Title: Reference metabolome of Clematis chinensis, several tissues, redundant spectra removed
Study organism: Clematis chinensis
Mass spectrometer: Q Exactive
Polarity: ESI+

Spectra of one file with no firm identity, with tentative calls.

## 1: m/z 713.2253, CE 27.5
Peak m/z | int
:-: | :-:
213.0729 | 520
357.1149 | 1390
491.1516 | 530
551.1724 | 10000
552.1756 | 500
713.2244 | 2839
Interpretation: Precursor loses C6H10O5 to 551.1724.

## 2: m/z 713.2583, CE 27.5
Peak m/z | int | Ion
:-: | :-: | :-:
89.0390 | 1060 | C7H5+
103.0546 | 550 | C8H7+
117.0336 | 2839 | C8H5O+
131.0491 | 1050 | C9H7O+
137.0597 | 660 | C8H9O2+
145.0282 | 6372 | C9H5O2+
149.0596 | 1010 | C9H9O2+
161.0595 | 550 | C10H9O2+
163.0753 | 330 | 
177.0544 | 10000 | C10H9O3+
189.0546 | 580 | C11H9O3+
Interpretation: [M+H]+ of C40H40O12; a weak lead is Boehmenan, COc1cc(C=CC(=O)OCCCc2cc(OC)c3c(c2)C(COC(=O)C=Cc2ccc(O)c(OC)c2)C(c2ccc(O)c(OC)c2)O3)ccc1O or something close to it.
Structure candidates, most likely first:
  COc1cc(C=CC(=O)OCCCc2ccc(OC)c3c2C(COC(=O)C=Cc2ccc(O)c(OC)c2)C(c2ccc(O)c(OC)c2)O3)ccc1O as [M+H]+ 15%
  Boehmenan, COc1cc(C=CC(=O)OCCCc2cc(OC)c3c(c2)C(COC(=O)C=Cc2ccc(O)c(OC)c2)C(c2ccc(O)c(OC)c2)O3)ccc1O as [M+H]+ 13%
  Erythro-carolignan E, COc1cc(C=CC(=O)OCCCc2ccc(OC(COC(=O)C=Cc3ccc(O)c(OC)c3)C(O)c3ccc(O)c(OC)c3)c(OC)c2)ccc1O as [M+H-H2O]+ 4%
  other 68%

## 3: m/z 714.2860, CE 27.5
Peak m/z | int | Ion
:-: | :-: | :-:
85.0288 | 520 | C4H5O2+
108.0810 | 730 | C7H10N+
120.0809 | 570 | C8H10N+
136.0756 | 910 | C8H10NO+
138.0912 | 760 | C8H12NO+
166.0860 | 1541 | C9H12NO2+
237.1023 | 950 | C15H13N2O+
249.1020 | 580 | C16H13N2O+
251.1177 | 690 | C16H15N2O+
253.0971 | 540 | C15H13N2O2+
265.0972 | 1180 | C16H13N2O2+
279.1132 | 1260 | C17H15N2O2+
283.1082 | 600 | C16H15N2O3+
289.0966 | 690 | C18H13N2O2+
293.0925 | 490 | C17H13N2O3+
311.1029 | 600 | C17H15N2O4+
325.1169 | 530 | C15H19NO7+•
327.1335 | 960 | C18H19N2O4+
335.1016 | 1040 | C19H15N2O4+
339.1335 | 4399 | C19H19N2O4+
353.1130 | 540 | C19H17N2O5+
355.1283 | 1250 | C19H19N2O5+
367.1281 | 1960 | C20H19N2O5+
399.1540 | 690 | C21H23N2O6+
520.2072 | 990 | C28H30N3O7+
552.2334 | 3250 | C29H34N3O8+
682.2585 | 980 | C34H40N3O12+ (loss of CH4O)
714.2852 | 10000 | C35H44N3O13+ (precursor)
Interpretation: Ion C35H44N3O13+, likely [M+H]+ of C35H43N3O13; structure open.

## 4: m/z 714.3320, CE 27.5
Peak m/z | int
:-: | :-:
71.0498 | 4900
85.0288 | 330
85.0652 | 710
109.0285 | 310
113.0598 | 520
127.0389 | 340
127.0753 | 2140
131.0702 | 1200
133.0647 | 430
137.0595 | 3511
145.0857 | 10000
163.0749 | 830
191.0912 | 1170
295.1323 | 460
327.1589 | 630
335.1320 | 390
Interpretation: Ranked ion formulas (unconfirmed): C34H52NO15+, score 0.58. If right, neutral C34H48O15, [M+NH4]+. If C34H52NO15+: fragments: 327.1589 C20H23O4+, 295.1323 C19H19O3+, 191.0912 C8H15O5+, 163.0749 C10H11O2+, 145.0857 C7H13O3+, 137.0595 C8H9O2+, 133.0647 C9H9O+, 131.0702 C6H11O3+, 127.0753 C7H11O2+, 113.0598 C6H9O2+, 85.0652 C5H9O+, 71.0498 C4H7O+.

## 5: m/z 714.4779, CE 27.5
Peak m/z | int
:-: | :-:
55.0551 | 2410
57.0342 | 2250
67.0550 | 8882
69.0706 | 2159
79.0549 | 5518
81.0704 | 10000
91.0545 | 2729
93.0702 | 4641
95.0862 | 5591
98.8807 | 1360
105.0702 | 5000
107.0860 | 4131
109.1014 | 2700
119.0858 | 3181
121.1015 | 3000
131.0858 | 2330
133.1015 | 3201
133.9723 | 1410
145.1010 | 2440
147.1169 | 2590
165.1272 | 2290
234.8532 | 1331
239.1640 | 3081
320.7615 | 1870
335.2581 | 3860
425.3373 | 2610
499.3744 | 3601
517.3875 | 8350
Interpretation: Ranked ion formulas (unconfirmed): C38H68NO11+, score 0.66. If C38H68NO11+: fragments: 517.3875 C32H53O5+, 335.2581 C21H35O3+, 239.1640 C14H23O3+, 165.1272 C11H17O+, 147.1169 C11H15+, 145.1010 C11H13+, 133.9723 C2NO6+, 133.1015 C10H13+, 131.0858 C10H11+, 121.1015 C9H13+, 119.0858 C9H11+, 109.1014 C8H13+, 107.0860 C8H11+, 105.0702 C8H9+, 95.0862 C7H11+, 93.0702 C7H9+, 91.0545 C7H7+, 81.0704 C6H9+, 79.0549 C6H7+, 69.0706 C5H9+, 67.0550 C5H7+, 57.0342 C3H5O+, 55.0551 C4H7+.

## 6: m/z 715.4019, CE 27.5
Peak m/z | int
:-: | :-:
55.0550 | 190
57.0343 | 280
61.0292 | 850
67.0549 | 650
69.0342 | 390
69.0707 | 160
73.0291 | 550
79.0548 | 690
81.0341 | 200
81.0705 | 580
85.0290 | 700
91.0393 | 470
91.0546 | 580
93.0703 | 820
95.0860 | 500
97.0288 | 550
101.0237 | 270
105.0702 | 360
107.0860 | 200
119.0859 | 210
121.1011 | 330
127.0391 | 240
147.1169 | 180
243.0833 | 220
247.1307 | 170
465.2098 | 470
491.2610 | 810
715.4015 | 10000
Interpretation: Fragments with one fitting formula: 147.1169 C11H15+, 127.0391 C6H7O3+, 121.1011 C9H13+, 119.0859 C9H11+, 107.0860 C8H11+, 105.0702 C8H9+, 101.0237 C4H5O3+, 97.0288 C5H5O2+, 95.0860 C7H11+, 93.0703 C7H9+, 91.0546 C7H7+, 91.0393 C3H7O3+, 85.0290 C4H5O2+, 81.0705 C6H9+, 81.0341 C5H5O+, 79.0548 C6H7+, 73.0291 C3H5O2+, 69.0707 C5H9+, 69.0342 C4H5O+, 67.0549 C5H7+, 61.0292 C2H5O2+, 55.0550 C4H7+. Commonly read as 91.0546 (benzyl or tropylium), though other structures fit. Ranked ion formulas (unconfirmed): C38H60NaO11+, score 0.21.

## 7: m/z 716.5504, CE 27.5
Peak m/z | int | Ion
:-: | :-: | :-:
57.0707 | 2939 | C4H9+
69.0705 | 390 | 
71.0862 | 2400 | C5H11+
73.0656 | 820 | C4H9O+
85.1015 | 1639 | C6H13+
87.0444 | 1030 | C4H7O2+
89.0601 | 10000 | C4H9O2+
97.1015 | 550 | C7H13+
117.0911 | 760 | C6H13O2+
130.0861 | 330 | 
131.0707 | 330 | 
133.0859 | 6108 | C6H13O3+
177.1118 | 2360 | C8H17O4+
197.2256 | 410 | 
221.1380 | 550 | C10H21O5+
285.2778 | 560 | C18H37O2+
327.7525 | 330 | 
Interpretation: [M+NH4]+ of C36H74O12; a weak lead is CCCCCCCCCCCCCCOCCOCCOCCOCCOCCOCCOCCOCCOCCOCCOCCO or something close to it. Class: Organooxygen compounds.
Structure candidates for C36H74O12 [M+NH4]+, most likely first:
  CCCCCCCCCCCCCCOCCOCCOCCOCCOCCOCCOCCOCCOCCOCCOCCO 57%
  other 43%

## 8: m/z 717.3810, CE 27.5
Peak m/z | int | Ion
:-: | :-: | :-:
55.0550 | 140 | C4H7+
57.0343 | 190 | C3H5O+
61.0292 | 540 | C2H5O2+
67.0549 | 400 | C5H7+
69.0342 | 420 | C4H5O+
73.0291 | 390 | C3H5O2+
79.0548 | 450 | C6H7+
81.0340 | 130 | C5H5O+
81.0705 | 400 | C6H9+
85.0289 | 520 | C4H5O2+
91.0394 | 290 | C3H7O3+
91.0546 | 250 | C7H7+
93.0702 | 590 | C7H9+
95.0860 | 340 | C7H11+
97.0287 | 510 | C5H5O2+
105.0700 | 200 | C8H9+
107.0859 | 210 | C8H11+
121.1011 | 270 | C9H13+
135.1166 | 170 | C10H15+
145.1012 | 120 | C11H13+
163.1115 | 180 | C11H15O+
227.1278 | 140 | C12H19O4+
243.0827 | 170 | 
249.1094 | 1020 | C12H18NaO4+
305.1370 | 150 | C15H22NaO5+
467.1867 | 430 | 
491.2613 | 830 | C25H40NaO8+
717.3801 | 10000 | C37H58NaO12+ (precursor)
Interpretation: Ion formula probably C37H58NaO12+.

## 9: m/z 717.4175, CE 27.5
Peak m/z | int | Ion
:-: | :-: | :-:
55.0552 | 150 | C4H7+
57.0342 | 220 | C3H5O+
61.0292 | 500 | C2H5O2+
67.0549 | 620 | C5H7+
69.0343 | 370 | C4H5O+
69.0705 | 190 | C5H9+
73.0291 | 280 | C3H5O2+
79.0550 | 420 | C6H7+
81.0342 | 190 | C5H5O+
81.0705 | 520 | C6H9+
85.0292 | 600 | C4H5O2+
91.0397 | 230 | C3H7O3+
91.0548 | 200 | C7H7+
93.0704 | 500 | C7H9+
95.0860 | 290 | C7H11+
97.0290 | 370 | C5H5O2+
101.0236 | 130 | C4H5O3+
107.0859 | 290 | C8H11+
109.1020 | 150 | C8H13+
119.0859 | 190 | C9H11+
121.1016 | 170 | C9H13+
135.1168 | 240 | C10H15+
145.1008 | 170 | C11H13+
243.0834 | 240 | C9H16NaO6+
345.1569 | 150 | 
439.1959 | 420 | 
519.2900 | 810 | 
717.4166 | 10000 | C38H62NaO11+ (precursor)
Interpretation: Ion C38H62NaO11+, likely [M+Na]+ of C38H62O11; structure open.

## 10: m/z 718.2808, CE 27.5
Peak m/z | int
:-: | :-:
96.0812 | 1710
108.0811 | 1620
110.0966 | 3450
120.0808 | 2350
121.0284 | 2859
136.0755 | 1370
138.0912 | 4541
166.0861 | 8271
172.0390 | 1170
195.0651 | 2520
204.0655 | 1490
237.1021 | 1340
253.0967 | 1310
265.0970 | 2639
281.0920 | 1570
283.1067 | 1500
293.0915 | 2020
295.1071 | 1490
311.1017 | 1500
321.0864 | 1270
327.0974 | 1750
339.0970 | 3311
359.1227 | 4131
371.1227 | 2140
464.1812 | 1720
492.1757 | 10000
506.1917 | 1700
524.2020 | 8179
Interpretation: Fragments with one fitting formula: 120.0808 C8H10N+, 110.0966 C7H12N+, 108.0811 C7H10N+, 96.0812 C6H10N+. Commonly read as 120.0808 (phenylalanine immonium), though other structures fit.

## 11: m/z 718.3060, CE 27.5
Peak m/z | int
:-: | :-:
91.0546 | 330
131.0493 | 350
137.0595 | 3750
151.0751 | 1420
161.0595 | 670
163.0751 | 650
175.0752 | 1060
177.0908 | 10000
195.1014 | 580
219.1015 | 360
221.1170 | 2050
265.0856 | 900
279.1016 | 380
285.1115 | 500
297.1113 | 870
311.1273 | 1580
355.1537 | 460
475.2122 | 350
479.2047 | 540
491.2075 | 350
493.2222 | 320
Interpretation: Ranked ion formulas (unconfirmed): C36H48NO14+, score 0.47.

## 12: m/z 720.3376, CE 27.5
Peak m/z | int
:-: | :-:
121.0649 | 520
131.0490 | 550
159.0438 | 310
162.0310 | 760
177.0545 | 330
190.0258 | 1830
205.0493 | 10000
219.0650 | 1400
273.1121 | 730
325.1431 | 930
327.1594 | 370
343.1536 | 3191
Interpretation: Fragments with one fitting formula: 121.0649 C8H9O+. Ranked ion formulas (unconfirmed): C40H50NO11+, score 0.44.

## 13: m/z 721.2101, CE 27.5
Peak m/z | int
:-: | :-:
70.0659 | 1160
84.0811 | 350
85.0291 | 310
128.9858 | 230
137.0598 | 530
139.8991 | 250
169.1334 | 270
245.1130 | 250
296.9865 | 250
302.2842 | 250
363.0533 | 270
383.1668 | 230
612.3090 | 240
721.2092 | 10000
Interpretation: Fragments with one fitting formula: 85.0291 C4H5O2+, 84.0811 C5H10N+, 70.0659 C4H8N+. Commonly read as 84.0811 (lysine or pipecolate immonium), 70.0659 (proline immonium), though other structures fit.

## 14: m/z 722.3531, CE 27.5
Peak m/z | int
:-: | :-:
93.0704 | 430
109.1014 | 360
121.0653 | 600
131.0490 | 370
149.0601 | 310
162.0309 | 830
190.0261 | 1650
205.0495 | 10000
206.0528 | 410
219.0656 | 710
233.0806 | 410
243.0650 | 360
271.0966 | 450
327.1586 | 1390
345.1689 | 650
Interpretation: Fragments with one fitting formula: 121.0653 C8H9O+. Ranked ion formulas (unconfirmed): C40H52NO11+, score 0.44.

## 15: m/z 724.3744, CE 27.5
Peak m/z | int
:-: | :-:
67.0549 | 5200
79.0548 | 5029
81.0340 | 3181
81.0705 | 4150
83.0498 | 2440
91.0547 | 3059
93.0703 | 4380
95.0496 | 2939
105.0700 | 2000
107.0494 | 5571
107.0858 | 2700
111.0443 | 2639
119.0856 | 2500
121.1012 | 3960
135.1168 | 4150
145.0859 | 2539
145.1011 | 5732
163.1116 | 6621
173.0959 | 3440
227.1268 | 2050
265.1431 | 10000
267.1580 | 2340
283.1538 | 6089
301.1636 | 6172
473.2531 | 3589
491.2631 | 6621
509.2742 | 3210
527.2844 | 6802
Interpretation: Fragments with one fitting formula: 145.1011 C11H13+, 145.0859 C7H13O3+, 135.1168 C10H15+, 121.1012 C9H13+, 119.0856 C9H11+, 111.0443 C6H7O2+, 107.0858 C8H11+, 107.0494 C7H7O+, 105.0700 C8H9+, 95.0496 C6H7O+, 93.0703 C7H9+, 91.0547 C7H7+, 83.0498 C5H7O+, 81.0705 C6H9+, 81.0340 C5H5O+, 79.0548 C6H7+, 67.0549 C5H7+. Commonly read as 91.0547 (benzyl or tropylium), though other structures fit. Ranked ion formulas (unconfirmed): C46H50N3O5+, score 0.09.

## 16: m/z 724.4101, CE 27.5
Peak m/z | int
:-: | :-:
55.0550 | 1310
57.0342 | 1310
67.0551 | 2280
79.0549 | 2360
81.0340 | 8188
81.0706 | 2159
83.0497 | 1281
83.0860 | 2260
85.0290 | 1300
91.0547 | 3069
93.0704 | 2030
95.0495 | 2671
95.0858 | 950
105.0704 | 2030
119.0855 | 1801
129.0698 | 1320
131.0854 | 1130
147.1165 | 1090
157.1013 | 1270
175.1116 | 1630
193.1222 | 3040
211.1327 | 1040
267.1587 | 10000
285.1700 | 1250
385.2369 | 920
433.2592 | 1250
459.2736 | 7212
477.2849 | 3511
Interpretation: Fragments with one fitting formula: 157.1013 C12H13+, 147.1165 C11H15+, 131.0854 C10H11+, 129.0698 C10H9+, 119.0855 C9H11+, 105.0704 C8H9+, 95.0858 C7H11+, 95.0495 C6H7O+, 93.0704 C7H9+, 91.0547 C7H7+, 85.0290 C4H5O2+, 83.0860 C6H11+, 83.0497 C5H7O+, 81.0706 C6H9+, 81.0340 C5H5O+, 79.0549 C6H7+, 57.0342 C3H5O+, 55.0550 C4H7+. Commonly read as 91.0547 (benzyl or tropylium), though other structures fit.

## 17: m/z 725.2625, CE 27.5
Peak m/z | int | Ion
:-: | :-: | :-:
69.0341 | 110 | C4H5O+
85.0290 | 100 | C4H5O2+
86.0971 | 60 | 
91.0545 | 60 | C7H7+
95.0112 | 80 | C3H4NaO2+
107.0499 | 70 | C7H7O+
112.0135 | 70 | 
113.0213 | 100 | C3H6NaO3+
115.0396 | 130 | C5H7O3+
137.0600 | 190 | C8H9O2+
147.0440 | 60 | C9H7O2+
149.0595 | 70 | C9H9O2+
159.0414 | 320 | C8H8NaO2+
161.0596 | 60 | C10H9O2+
177.0552 | 160 | C10H9O3+
185.0426 | 190 | C6H10NaO5+
202.0605 | 70 | 
203.0524 | 610 | C6H12NaO6+
252.0950 | 70 | 
337.1257 | 180 | C15H22NaO7+
351.1067 | 140 | 
365.1208 | 250 | C16H22NaO8+
366.1284 | 420 | C16H23NaO8+•
367.1364 | 170 | C16H24NaO8+
515.1885 | 750 | C25H32NaO10+
545.1987 | 290 | C26H34NaO11+
563.2112 | 70 | C26H36NaO12+
725.2617 | 10000 | C32H46NaO17+ (precursor)
Interpretation: Ion formula probably C32H46NaO17+.

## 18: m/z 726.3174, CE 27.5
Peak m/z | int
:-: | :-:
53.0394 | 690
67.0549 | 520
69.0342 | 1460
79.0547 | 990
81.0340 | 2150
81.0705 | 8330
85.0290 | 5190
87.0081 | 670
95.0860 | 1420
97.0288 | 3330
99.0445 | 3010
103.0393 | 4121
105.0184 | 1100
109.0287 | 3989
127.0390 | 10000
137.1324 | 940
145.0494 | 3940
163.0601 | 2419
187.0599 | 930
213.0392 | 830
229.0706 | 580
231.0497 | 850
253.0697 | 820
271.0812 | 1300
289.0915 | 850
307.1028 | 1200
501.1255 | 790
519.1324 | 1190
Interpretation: Ranked ion formulas (unconfirmed): C31H52NO18+, score 0.90. If right, neutral C31H48O18, [M+NH4]+. If C31H52NO18+: peaks explained: 307.1028 C12H19O9+, 289.0915 C12H17O8+, 271.0812 C12H15O7+, 231.0497 C9H11O7+, 229.0706 C10H13O6+, 213.0392 C9H9O6+, 187.0599 C8H11O5+, 163.0601 C6H11O5+, 145.0494 C6H9O4+, 137.1324 C10H17+, 127.0390 C6H7O3+, 109.0287 C6H5O2+, 105.0184 C3H5O4+, 103.0393 C4H7O3+, 99.0445 C5H7O2+, 97.0288 C5H5O2+, 95.0860 C7H11+, 87.0081 C3H3O3+, 85.0290 C4H5O2+, 81.0705 C6H9+, 81.0340 C5H5O+, 79.0547 C6H7+, 69.0342 C4H5O+, 67.0549 C5H7+, 53.0394 C4H5+.

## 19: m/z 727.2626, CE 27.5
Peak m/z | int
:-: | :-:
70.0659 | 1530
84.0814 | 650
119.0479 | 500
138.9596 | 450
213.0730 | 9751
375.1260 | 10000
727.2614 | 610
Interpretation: Fragments with one fitting formula: 84.0814 C5H10N+, 70.0659 C4H8N+. Commonly read as 70.0659 (proline immonium), though other structures fit.
